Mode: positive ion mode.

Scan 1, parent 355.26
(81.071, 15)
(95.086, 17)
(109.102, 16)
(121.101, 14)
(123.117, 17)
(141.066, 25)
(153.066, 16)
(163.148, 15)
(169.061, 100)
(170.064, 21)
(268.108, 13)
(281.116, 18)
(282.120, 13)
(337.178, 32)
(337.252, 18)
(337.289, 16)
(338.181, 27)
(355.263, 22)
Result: Small ions: 169.061 C7H9N2O3+, 141.066 C6H9N2O2+, 95.086 C7H11+. No confident formula. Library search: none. It comes off at 47.8 min.

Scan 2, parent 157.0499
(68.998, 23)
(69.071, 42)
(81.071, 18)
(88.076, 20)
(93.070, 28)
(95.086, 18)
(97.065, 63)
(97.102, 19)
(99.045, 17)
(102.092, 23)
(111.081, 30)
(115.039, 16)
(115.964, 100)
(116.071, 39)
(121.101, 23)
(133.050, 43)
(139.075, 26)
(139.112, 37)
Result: Small ions: 115.039 C5H7O3+, 99.045 C5H7O2+, 97.065 C6H9O+. No confident formula. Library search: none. It comes off at 46.8 min.

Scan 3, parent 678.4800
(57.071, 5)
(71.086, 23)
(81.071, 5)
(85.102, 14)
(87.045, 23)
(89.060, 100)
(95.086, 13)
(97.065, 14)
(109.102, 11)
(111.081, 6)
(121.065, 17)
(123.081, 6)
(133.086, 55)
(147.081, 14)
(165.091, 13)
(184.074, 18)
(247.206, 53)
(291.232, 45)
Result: Small ions: 133.086 C6H13O3+, 121.065 C8H9O+, 97.065 C6H9O+. Possible markers: 133.086 (polyethylene glycol unit). No confident formula. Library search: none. It comes off at 47.2 min.

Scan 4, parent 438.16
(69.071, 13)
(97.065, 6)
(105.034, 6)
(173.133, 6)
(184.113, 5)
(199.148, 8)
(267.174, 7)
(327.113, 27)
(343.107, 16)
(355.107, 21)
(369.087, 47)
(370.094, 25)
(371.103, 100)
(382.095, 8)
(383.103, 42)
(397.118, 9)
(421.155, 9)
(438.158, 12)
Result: Small ions: 173.133 C13H17+, 97.065 C6H9O+. No confident formula. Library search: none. It comes off at 45.7 min.

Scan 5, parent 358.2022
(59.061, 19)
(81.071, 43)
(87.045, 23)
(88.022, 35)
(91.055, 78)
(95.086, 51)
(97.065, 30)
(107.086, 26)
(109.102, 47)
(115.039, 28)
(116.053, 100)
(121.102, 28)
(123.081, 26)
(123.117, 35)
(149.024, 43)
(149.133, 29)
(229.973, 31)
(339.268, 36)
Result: Small ions: 123.117 C9H15+, 109.102 C8H13+, 95.086 C7H11+. No confident formula. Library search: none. It comes off at 47.5 min.

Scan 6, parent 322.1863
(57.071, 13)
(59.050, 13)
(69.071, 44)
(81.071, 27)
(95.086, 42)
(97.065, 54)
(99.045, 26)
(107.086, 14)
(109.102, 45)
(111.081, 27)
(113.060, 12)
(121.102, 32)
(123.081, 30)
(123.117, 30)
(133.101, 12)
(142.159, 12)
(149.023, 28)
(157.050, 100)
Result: Small ions: 109.102 C8H13+, 97.065 C6H9O+, 95.086 C7H11+. No confident formula. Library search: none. It comes off at 45.4 min.

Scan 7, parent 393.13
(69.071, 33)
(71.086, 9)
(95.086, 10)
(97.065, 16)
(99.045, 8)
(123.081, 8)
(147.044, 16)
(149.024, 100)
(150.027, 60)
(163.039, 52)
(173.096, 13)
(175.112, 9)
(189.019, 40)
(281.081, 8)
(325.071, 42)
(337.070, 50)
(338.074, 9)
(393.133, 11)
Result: Small ions: 123.081 C8H11O+, 99.045 C5H7O2+, 97.065 C6H9O+. No confident formula. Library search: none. It comes off at 46.5 min.

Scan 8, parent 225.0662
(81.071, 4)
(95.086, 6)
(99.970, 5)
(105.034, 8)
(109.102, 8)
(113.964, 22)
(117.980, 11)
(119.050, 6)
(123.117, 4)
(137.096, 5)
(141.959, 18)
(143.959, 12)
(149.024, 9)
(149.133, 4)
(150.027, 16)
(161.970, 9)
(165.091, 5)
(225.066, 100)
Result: Small ions: 137.096 C9H13O+, 109.102 C8H13+, 95.086 C7H11+. No confident formula. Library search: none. It comes off at 46.3 min.

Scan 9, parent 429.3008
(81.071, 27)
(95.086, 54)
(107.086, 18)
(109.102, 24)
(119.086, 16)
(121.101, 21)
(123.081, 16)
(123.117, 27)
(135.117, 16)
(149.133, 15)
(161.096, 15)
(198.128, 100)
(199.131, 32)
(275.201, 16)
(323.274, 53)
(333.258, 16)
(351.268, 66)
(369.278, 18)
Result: Small ions: 123.117 C9H15+, 109.102 C8H13+, 95.086 C7H11+. No confident formula. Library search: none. It comes off at 44.9 min.

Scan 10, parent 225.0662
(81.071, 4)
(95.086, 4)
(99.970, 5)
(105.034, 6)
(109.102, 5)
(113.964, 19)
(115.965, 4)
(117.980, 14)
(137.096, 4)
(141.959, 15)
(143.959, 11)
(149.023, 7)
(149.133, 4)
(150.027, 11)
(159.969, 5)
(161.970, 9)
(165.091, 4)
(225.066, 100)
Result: Small ions: 137.096 C9H13O+, 109.102 C8H13+, 95.086 C7H11+. No confident formula. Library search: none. It comes off at 47.1 min.

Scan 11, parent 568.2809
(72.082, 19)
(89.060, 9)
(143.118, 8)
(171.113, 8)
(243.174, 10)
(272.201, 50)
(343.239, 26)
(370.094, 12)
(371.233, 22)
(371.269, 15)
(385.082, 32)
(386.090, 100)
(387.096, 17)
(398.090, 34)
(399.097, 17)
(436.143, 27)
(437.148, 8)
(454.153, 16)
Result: Small ions: 171.113 C8H15N2O2+, 143.118 C7H15N2O+. No confident formula. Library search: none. It comes off at 45.2 min.

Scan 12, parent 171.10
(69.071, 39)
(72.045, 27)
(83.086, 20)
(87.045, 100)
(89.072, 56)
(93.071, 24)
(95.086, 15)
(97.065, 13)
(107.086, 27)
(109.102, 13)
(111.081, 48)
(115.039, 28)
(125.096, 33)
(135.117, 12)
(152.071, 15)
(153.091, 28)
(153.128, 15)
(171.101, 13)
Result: Small ions: 153.091 C9H13O2+, 125.096 C8H13O+, 97.065 C6H9O+. No confident formula. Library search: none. It comes off at 45.7 min.

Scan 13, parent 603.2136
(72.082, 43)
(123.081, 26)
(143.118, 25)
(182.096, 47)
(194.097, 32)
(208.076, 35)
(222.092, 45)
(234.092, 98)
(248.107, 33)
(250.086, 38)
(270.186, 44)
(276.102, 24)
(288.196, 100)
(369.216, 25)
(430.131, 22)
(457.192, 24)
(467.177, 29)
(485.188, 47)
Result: Small ions: 143.118 C7H15N2O+, 123.081 C8H11O+. No confident formula. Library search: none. It comes off at 47.5 min.

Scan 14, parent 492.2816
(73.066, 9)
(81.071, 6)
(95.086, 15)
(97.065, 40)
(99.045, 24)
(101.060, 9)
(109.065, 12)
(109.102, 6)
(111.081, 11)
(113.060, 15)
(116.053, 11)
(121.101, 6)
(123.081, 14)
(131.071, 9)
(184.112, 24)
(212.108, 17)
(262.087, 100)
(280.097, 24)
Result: Small ions: 113.060 C6H9O2+, 99.045 C5H7O2+, 97.065 C6H9O+. No confident formula. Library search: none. It comes off at 45.3 min.

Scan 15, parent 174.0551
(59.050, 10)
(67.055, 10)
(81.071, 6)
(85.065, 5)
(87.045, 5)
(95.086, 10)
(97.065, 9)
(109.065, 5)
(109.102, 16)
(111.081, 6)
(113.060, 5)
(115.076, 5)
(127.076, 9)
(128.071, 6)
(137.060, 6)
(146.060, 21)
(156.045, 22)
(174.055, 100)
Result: Small ions: 111.081 C7H11O+, 97.065 C6H9O+, 95.086 C7H11+. No confident formula. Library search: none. It comes off at 45.7 min.

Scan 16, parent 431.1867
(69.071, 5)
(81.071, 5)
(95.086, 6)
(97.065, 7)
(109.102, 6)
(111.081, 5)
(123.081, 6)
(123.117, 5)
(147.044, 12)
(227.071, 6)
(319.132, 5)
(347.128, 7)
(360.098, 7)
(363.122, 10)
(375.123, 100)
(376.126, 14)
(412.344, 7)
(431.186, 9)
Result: Small ions: 109.102 C8H13+, 97.065 C6H9O+, 95.086 C7H11+. No confident formula. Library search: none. It comes off at 47.0 min.

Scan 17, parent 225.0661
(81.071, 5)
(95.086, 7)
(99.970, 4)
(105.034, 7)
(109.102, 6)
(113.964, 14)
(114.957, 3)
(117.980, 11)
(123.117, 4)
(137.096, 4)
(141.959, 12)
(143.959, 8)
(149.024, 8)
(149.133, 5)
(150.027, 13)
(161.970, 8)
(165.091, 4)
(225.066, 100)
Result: Small ions: 165.091 C10H13O2+, 109.102 C8H13+, 95.086 C7H11+. No confident formula. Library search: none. It comes off at 45.7 min.

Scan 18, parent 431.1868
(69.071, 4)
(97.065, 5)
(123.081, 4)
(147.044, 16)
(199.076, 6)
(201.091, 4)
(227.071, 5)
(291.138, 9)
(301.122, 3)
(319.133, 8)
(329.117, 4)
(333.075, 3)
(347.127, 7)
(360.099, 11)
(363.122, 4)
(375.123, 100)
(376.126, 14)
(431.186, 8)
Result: No confident formula. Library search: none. It comes off at 46.3 min.

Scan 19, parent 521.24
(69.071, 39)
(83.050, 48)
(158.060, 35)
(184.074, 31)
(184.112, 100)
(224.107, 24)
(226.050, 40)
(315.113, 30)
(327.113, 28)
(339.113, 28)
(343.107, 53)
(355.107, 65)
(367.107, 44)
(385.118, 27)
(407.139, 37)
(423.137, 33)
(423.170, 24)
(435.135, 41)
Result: Small ions: 158.060 C10H8NO+. No confident formula. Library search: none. It comes off at 46.7 min.

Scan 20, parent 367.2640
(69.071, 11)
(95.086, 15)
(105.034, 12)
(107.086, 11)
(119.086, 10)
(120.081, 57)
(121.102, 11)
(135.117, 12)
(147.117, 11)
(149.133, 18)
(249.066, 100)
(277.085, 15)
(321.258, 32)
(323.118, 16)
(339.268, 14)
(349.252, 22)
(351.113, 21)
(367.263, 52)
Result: Small ions: 149.133 C11H17+, 120.081 C8H10N+, 95.086 C7H11+. Possible markers: 120.081 (phenylalanine immonium). No confident formula. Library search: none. It comes off at 45.6 min.

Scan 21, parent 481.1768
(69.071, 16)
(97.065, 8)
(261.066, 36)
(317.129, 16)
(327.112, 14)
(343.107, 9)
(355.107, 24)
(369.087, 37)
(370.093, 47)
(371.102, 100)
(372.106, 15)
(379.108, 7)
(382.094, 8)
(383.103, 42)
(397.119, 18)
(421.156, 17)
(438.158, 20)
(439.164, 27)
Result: Small ions: 97.065 C6H9O+. No confident formula. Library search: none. It comes off at 45.5 min.

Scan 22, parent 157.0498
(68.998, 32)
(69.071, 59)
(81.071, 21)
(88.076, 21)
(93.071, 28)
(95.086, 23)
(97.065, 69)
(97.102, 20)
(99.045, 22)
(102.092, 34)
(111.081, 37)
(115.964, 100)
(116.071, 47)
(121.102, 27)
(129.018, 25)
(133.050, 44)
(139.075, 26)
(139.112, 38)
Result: Small ions: 129.018 C5H5O4+, 99.045 C5H7O2+, 97.065 C6H9O+. No confident formula. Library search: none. It comes off at 46.1 min.

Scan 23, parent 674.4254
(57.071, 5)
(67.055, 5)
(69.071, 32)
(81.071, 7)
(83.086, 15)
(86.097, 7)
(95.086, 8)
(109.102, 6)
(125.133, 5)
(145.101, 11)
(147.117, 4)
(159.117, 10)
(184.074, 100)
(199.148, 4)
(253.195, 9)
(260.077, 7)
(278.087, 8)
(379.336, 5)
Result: Small ions: 159.117 C12H15+, 145.101 C11H13+, 109.102 C8H13+. No confident formula. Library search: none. It comes off at 47.3 min.

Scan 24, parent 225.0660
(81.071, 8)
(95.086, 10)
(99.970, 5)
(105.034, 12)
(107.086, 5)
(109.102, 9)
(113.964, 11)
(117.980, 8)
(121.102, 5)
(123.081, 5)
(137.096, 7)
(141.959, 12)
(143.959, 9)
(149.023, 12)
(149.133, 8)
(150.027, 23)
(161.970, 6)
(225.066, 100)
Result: Small ions: 137.096 C9H13O+, 123.081 C8H11O+, 109.102 C8H13+. No confident formula. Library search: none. It comes off at 44.9 min.

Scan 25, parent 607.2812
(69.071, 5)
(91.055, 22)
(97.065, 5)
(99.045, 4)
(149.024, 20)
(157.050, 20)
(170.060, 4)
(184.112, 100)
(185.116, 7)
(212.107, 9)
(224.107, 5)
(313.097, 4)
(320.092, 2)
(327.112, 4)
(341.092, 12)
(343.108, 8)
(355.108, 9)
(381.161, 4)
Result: Small ions: 157.050 C7H9O4+, 97.065 C6H9O+, 91.055 C7H7+. Possible markers: 91.055 (benzyl or tropylium). No confident formula. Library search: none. It comes off at 47.1 min.

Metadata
Organism or sample type: Aspergillus terreus
Instrument: Q Exactive
Dataset: FAC-MS A terreus
